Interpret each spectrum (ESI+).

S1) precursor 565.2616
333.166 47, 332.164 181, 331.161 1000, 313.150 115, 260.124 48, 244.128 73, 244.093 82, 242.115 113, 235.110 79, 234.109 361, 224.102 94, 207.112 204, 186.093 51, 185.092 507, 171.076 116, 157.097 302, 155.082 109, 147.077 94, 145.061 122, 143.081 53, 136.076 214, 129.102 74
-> Likely formula C25H36N6O9 ([M+H]+, ion C25H37N6O9+). Likely class: Polypeptides. (p = 0.84). It comes off at 3.6 min.
Fragment ions: 129.102: C6H13N2O+ | 136.076: C8H10NO+ | 143.081: C6H11N2O2+ | 145.061: C5H9N2O3+ | 147.077: C5H11N2O3+ | 155.082: C7H11N2O2+ | 157.097: C7H13N2O2+ | 171.076: C7H11N2O3+ | 185.092: C8H13N2O3+ | 207.112: C11H15N2O2+ | 224.102: C10H14N3O3+ | 234.109: C8H16N3O5+ | 244.093: C9H14N3O5+ | 244.128: C10H18N3O4+ | 260.124: C10H18N3O5+ | 331.161: C13H23N4O6+
Chance of each structure for C25H36N6O9 [M+H]+: 11% CC(N)C(=O)NC(Cc1ccc(O)cc1)C(=O)N1CCCC1C(=O)NC(CO)C(=O)NCC(=O)NC(C)C(=O)O (in silico) | 89% something else

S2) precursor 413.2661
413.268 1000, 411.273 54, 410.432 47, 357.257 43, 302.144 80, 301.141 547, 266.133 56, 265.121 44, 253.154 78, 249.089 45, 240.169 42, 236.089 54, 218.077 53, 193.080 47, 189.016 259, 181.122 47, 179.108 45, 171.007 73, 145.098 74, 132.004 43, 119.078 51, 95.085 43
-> Tentatively Dioctyl Phthalate, CCCCCCCCOC(=O)c1ccccc1C(=O)OCCCCCCCC or a related isomer (C24H38O4, [M+Na]+). Likely class: Benzene and substituted derivatives. (p = 0.60). It comes off at 10.6 min.
Fragment ions: 95.085: C7H11+ | 181.122: C11H17O2+ | 189.016: C8H6NaO4+ | 301.141: C16H22NaO4+ | 413.268: C24H38NaO4+ (precursor)
Chance of each structure for C24H38O4 [M+Na]+: 39% Dioctyl Phthalate, CCCCCCCCOC(=O)c1ccccc1C(=O)OCCCCCCCC | 26% Diisooctyl phthalate, CC(C)CCCCCOC(=O)c1ccccc1C(=O)OCCCCCC(C)C | 5% CCCCCCC(C)OC(=O)c1ccccc1C(=O)OC(C)CCCCCC | 30% something else

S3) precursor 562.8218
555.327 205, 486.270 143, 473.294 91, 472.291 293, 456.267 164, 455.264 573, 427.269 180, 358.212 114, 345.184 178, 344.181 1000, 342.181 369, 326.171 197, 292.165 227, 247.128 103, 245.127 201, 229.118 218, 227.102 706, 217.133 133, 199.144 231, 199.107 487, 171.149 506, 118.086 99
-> By mass alone: 118.086 C5H12NO2+. No formula scored well. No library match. It comes off at 5.0 min.

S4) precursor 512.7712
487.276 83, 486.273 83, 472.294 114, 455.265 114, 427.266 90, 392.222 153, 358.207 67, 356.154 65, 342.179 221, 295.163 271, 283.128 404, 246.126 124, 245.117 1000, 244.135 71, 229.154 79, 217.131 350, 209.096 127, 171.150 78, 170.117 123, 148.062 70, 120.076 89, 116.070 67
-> By mass alone: 170.117 C9H16NO2+, 116.070 C5H10NO2+. No formula scored well. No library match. It comes off at 8.0 min.

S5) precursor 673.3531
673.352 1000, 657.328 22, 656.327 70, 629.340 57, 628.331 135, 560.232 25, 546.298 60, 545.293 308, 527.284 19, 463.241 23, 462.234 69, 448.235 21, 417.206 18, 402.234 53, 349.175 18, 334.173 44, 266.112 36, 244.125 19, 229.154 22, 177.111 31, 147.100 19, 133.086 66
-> Likely formula C31H50N6O9 ([M+Na]+, ion C31H50N6NaO9+). (p = 0.76). It comes off at 6.9 min.
Fragment ions: 229.154: C11H21N2O3+ | 244.125: C5H18N5O6+ | 417.206: C14H30N6NaO7+ | 560.232: C24H35N5NaO9+ | 628.331: C30H47N5NaO8+ (CH3NO lost) | 629.340: C30H48N5NaO8+• | 656.327: C31H47N5NaO9+ (NH3 lost) | 673.352: C31H50N6NaO9+ (precursor)

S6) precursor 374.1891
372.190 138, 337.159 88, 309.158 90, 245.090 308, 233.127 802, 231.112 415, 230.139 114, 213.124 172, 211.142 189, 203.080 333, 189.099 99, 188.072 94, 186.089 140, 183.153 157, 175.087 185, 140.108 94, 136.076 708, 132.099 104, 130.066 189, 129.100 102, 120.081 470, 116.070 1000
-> By mass alone: 136.076 C8H10NO+, 120.081 C8H10N+, 116.070 C5H10NO2+. No formula scored well. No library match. It comes off at 6.0 min.

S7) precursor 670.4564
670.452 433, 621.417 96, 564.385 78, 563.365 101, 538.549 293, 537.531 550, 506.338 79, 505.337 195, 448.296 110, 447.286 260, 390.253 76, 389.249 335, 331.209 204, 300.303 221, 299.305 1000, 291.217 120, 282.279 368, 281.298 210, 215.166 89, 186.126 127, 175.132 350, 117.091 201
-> By mass alone: 117.091 C6H13O2+. No formula scored well. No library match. It comes off at 10.5 min.

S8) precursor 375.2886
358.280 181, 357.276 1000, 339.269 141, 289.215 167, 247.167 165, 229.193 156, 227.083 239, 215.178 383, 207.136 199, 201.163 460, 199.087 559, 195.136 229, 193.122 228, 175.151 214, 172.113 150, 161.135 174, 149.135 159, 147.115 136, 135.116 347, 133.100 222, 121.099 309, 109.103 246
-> Ion formula C24H39O3+; adduct and structure open. It comes off at 8.1 min.

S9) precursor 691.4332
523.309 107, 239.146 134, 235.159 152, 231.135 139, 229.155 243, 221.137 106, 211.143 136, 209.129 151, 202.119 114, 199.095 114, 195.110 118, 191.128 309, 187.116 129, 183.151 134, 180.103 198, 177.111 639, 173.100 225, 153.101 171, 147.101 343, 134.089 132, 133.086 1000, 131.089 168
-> By mass alone: 133.086 C6H13O3+. No formula scored well. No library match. It comes off at 7.2 min.

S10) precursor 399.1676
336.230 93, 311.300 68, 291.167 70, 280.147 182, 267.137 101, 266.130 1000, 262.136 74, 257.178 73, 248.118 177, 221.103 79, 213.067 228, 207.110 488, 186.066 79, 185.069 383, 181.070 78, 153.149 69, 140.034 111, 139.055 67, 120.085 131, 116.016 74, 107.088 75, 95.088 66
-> Likely formula C20H22N4O5 ([M+H]+, ion C20H23N4O5+). Likely class: Carboxylic acids and derivatives. This scan alone may not settle the call. (p = 0.84). It comes off at 8.3 min.
Fragment ions: 140.034: C6H6NO3+ | 186.066: C10H8N3O+ | 221.103: C10H13N4O2+ | 248.118: C16H14N3+ | 267.137: C18H19O2+
Chance of each structure for C20H22N4O5 [M+H]+: 18% CC(C)C(NC(=O)c1cc2c(cn1)[nH]c1ccccc12)C(=O)NC(CO)C(=O)O (in silico) | 82% something else

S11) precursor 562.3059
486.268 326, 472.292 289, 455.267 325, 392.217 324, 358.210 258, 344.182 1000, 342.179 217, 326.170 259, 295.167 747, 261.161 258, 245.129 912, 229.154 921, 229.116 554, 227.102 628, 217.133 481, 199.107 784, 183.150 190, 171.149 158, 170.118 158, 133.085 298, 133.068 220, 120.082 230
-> By mass alone: 170.118 C9H16NO2+. No formula scored well. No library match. It comes off at 7.5 min.

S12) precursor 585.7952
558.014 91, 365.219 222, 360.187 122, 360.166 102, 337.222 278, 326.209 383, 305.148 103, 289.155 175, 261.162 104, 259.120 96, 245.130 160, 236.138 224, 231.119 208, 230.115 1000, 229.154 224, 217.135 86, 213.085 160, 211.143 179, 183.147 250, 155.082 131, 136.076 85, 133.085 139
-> By mass alone: 155.082 C7H11N2O2+, 136.076 C8H10NO+. No formula scored well. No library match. It comes off at 6.4 min.

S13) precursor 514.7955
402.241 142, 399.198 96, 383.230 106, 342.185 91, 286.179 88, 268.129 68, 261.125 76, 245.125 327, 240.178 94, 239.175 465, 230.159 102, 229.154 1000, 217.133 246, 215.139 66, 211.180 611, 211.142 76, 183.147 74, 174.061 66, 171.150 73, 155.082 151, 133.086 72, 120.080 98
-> By mass alone: 133.086 C6H13O3+. No formula scored well. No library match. It comes off at 6.1 min.

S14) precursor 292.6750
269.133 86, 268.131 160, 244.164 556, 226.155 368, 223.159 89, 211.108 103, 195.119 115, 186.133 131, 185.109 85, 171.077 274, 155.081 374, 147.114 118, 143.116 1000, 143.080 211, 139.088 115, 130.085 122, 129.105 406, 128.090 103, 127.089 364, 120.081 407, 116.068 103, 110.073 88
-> No formula scored well. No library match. It comes off at 2.4 min.

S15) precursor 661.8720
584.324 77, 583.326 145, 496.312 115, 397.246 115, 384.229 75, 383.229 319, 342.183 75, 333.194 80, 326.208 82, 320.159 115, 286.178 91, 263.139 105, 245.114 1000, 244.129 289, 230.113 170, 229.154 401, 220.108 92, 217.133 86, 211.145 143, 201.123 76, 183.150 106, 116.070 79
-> By mass alone: 116.070 C5H10NO2+. No formula scored well. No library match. It comes off at 5.2 min.

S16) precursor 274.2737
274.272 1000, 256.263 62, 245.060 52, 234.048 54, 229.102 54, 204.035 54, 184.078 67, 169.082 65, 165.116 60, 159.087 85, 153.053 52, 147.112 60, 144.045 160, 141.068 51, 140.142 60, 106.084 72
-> Ion formula C16H36NO2+; adduct and structure open. It comes off at 9.3 min.

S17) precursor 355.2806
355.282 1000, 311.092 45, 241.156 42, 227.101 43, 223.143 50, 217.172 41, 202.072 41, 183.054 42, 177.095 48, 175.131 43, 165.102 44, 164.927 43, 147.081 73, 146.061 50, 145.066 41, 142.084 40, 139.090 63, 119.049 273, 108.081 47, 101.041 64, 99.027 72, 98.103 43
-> By mass alone: 108.081 C7H10N+. No formula scored well. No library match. It comes off at 9.5 min.

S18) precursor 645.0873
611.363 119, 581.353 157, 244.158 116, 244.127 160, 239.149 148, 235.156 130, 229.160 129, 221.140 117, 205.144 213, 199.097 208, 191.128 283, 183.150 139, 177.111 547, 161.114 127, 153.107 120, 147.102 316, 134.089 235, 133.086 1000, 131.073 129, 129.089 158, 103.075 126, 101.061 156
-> By mass alone: 147.102 C7H15O3+, 133.086 C6H13O3+. No formula scored well. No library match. It comes off at 7.4 min.

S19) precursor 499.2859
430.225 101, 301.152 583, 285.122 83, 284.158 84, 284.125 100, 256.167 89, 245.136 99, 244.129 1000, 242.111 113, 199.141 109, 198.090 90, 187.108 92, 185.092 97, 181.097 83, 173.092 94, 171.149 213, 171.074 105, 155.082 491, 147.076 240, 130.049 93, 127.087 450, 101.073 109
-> Likely formula C22H38N6O7 ([M+H]+, ion C22H39N6O7+). (p = 0.83). It comes off at 3.0 min.
Fragment ions: 127.087: C6H11N2O+ | 147.076: C5H11N2O3+ | 155.082: C7H11N2O2+ | 171.074: C5H9N5O2+• | 171.149: C9H19N2O+ | 173.092: C7H13N2O3+ | 181.097: C9H13N2O2+ | 185.092: C8H13N2O3+ | 187.108: C8H15N2O3+ | 244.129: C10H18N3O4+ | 245.136: C8H17N6O3+
Chance of each structure for C22H38N6O7 [M+H]+: 17% CC(C)C(N)C(=O)NC(C(=O)NCC(=O)N1CCCC1C(=O)NC(CCC(N)=O)C(=O)O)C(C)C (in silico) | 83% something else

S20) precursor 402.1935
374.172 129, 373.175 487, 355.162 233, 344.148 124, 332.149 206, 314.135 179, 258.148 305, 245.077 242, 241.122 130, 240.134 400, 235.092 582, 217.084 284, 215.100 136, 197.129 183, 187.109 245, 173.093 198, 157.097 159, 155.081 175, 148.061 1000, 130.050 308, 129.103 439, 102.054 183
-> By mass alone: 157.097 C7H13N2O2+, 130.050 C5H8NO3+, 102.054 C4H8NO2+. No formula scored well. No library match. It comes off at 2.5 min.

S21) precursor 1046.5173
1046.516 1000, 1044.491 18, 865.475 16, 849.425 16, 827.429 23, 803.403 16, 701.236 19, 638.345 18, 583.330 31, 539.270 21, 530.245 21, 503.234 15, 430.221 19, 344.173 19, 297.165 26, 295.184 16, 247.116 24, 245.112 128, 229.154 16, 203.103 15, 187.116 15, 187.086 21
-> No formula scored well. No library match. It comes off at 8.0 min.

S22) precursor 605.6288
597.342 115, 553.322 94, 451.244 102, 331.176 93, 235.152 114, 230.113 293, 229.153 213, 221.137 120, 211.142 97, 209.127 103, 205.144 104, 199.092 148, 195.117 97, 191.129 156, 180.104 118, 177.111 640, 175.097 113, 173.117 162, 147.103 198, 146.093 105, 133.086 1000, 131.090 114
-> By mass alone: 173.117 C9H17O3+, 133.086 C6H13O3+. No formula scored well. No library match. It comes off at 6.8 min.

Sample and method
Organism or sample type: Cutibacterium acnes
MS platform: maXis
Setting: anaerobic
Material: culture XAD16 extract
Method: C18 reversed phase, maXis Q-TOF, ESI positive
Treatment: monoculture
Extract: methanol-water (4:1)
Strain: KPA171202
Medium: BHI with XAD16
Title: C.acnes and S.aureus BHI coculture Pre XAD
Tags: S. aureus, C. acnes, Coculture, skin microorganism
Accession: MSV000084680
